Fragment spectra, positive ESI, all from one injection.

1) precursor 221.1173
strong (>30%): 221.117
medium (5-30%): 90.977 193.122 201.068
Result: Ion formula probably C13H17O3+. May be an in-source fragment. The spectrum may be mixed. Retention 3.6 min. Energy setting: 23.

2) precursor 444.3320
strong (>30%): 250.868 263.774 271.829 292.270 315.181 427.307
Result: Likely formula C24H42O6 ([M+NH4]+, ion C24H46NO6+). Retention 3.6 min. Energy setting: 23.

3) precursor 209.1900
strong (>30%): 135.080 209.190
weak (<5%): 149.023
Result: Ion formula probably C14H25O+. A better scan would help confirm this. The spectrum may be mixed. Retention 3.7 min. Energy setting: 23.

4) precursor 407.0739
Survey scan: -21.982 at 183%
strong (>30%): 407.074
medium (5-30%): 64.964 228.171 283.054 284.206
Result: Ion formula probably C20H16NaO8+. This ion alone may not settle the call. Some main peaks are unassigned, so the spectrum may be mixed. Retention 3.7 min. Energy setting: 23.

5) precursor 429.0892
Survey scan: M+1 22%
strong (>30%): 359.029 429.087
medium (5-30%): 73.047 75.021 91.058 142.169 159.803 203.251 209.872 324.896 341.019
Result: Reads as siloxane background ion. Retention 3.7 min. Energy setting: 23.

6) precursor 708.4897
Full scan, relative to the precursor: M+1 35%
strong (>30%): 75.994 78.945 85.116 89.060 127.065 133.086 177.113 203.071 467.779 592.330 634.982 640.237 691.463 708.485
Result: Likely formula C36H66O12 ([M+NH4]+, ion C36H70NO12+). A better scan would help confirm this. Retention 3.7 min. Energy setting: 23.
Chance of each structure for C36H66O12 [M+NH4]+: CCCCCCCCc1ccc(OCCOCCOCCOCCOCCOCCOCCOCCOCCOCCOCCO)cc1 (0.34); Octoxynol-11, CC(C)(C)CC(C)(C)c1ccc(OCCOCCOCCOCCOCCOCCOCCOCCOCCOCCOCCO)cc1 (0.29); not listed (0.37)
Annotated peaks: 89.060 C4H9O2+; 133.086 C6H13O3+; 177.113 C8H17O4+; 203.071 C12H11O3+; 691.463 C36H67O12+ loss of NH3; 708.485 precursor

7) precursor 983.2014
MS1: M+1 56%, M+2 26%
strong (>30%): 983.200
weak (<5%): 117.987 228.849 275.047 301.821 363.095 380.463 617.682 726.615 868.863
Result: Composition C50H40NaO20+; not identified further. This ion alone may not settle the call. Retention 3.7 min. Energy setting: 23.

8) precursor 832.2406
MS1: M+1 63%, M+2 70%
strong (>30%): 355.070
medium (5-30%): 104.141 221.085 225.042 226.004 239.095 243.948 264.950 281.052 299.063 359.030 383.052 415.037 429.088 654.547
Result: Reads as siloxane background ion. Retention 3.6 min. Energy setting: 23.

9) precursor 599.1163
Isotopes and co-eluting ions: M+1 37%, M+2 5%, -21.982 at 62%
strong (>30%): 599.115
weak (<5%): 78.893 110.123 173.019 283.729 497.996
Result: Ion formula probably C30H24NaO12+. A better scan would help confirm this. Retention 3.7 min. Energy setting: 23.

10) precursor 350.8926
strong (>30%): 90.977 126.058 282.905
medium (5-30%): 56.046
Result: Reads as inorganic or metal-containing ion. Retention 3.6 min. Energy setting: 23.

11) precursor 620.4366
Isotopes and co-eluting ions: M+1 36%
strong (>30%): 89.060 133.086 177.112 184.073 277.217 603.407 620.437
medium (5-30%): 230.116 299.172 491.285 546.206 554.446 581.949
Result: Not annotated. Retention 3.7 min. Energy setting: 23.

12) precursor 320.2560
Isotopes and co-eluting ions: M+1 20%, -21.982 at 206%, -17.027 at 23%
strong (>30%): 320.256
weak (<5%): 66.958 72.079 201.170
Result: Composition C18H35NNaO2+; not identified further. This ion alone may not settle the call. Retention 3.6 min. Energy setting: 23.

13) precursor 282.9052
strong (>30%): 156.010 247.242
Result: Ion formula probably C8H5KO3PS2+. A better scan would help confirm this. The spectrum may be mixed. Retention 3.7 min. Energy setting: 23.

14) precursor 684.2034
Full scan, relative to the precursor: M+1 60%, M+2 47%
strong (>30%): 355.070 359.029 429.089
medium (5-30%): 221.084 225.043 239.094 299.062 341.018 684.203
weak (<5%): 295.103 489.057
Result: Reads as siloxane background ion. Retention 3.6 min. Energy setting: 23.

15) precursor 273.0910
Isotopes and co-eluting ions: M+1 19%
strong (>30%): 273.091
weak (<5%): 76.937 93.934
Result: Ion formula probably C19H13O2+. A better scan would help confirm this. Retention 3.7 min. Energy setting: 23.

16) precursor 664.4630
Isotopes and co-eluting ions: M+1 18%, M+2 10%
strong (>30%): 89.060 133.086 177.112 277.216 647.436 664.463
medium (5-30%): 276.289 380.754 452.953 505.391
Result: Tentatively Oxtoxynol-10, CC(C)(C)CC(C)(C)c1ccc(OCCOCCOCCOCCOCCOCCOCCOCCOCCOCCO)cc1 (C34H62O11, [M+NH4]+). Likely class: Benzene and substituted derivatives. Retention 3.6 min. Energy setting: 23.
Chance of each structure for C34H62O11 [M+NH4]+: Oxtoxynol-10, CC(C)(C)CC(C)(C)c1ccc(OCCOCCOCCOCCOCCOCCOCCOCCOCCOCCO)cc1 (0.57); CCCCCCCCc1ccc(OCCOCCOCCOCCOCCOCCOCCOCCOCCOCCO)cc1 (0.06); CCCCCC(C)(C)c1ccc(OCCOCCOCCOCCOCCOCCOCCOCCOCCOCCO)cc1 (0.04); CC(C)(C)c1ccc(OCCOCCOCCOCCOCCOCCOCCOCCOCCOCCO)c(C(C)(C)C)c1 (0.03); not listed (0.30)
Annotated peaks: 89.060 C4H9O2+; 133.086 C6H13O3+; 177.112 C8H17O4+; 277.216 C18H29O2+; 647.436 C34H63O11+ loss of NH3; 664.463 precursor

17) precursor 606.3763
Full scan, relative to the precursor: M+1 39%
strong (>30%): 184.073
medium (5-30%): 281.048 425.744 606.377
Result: Ion formula probably C30H57NO9P+. Retention 3.7 min. Energy setting: 23.
Annotated peaks: 184.073 C5H15NO4P+; 606.377 precursor

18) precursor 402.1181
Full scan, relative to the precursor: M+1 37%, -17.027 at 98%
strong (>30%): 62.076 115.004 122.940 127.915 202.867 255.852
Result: Ion formula probably C20H20NO8+. This ion alone may not settle the call. Some main peaks are unassigned, so the spectrum may be mixed. Retention 3.6 min. Energy setting: 23.

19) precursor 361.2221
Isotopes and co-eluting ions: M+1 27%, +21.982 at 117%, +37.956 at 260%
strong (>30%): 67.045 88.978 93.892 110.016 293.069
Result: Ion formula probably C18H33O7+. This ion alone may not settle the call. Retention 3.6 min. Energy setting: 23.

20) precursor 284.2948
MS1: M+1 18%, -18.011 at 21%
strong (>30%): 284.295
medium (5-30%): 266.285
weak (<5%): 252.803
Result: Composition C18H38NO+; not identified further. A better scan would help confirm this. Retention 3.7 min. Energy setting: 23.
Annotated peaks: 266.285 C18H36N+ loss of H2O; 284.295 precursor

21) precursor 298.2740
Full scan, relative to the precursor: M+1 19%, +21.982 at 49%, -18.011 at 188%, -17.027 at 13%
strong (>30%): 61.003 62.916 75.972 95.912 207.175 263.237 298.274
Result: Ion formula probably C18H36NO2+. Some main peaks are unassigned, so the spectrum may be mixed. Retention 3.6 min. Energy setting: 23.

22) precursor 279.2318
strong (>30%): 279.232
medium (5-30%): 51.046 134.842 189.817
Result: Ion formula probably C18H31O2+. The spectrum may be mixed. Retention 3.6 min. Energy setting: 23.

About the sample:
Sample origin: Homo sapiens
Acquired on: Thermo Orbitrap Exploris 240
Material: cultured fibroblast cells
Treatment: mock infection
Time: 48 hours post infection
Strain: HFF-hTERT fibroblasts
Sample metadata: infection status: Uninfected; sample source: Primary human fibroblast cells (HFF)
Project: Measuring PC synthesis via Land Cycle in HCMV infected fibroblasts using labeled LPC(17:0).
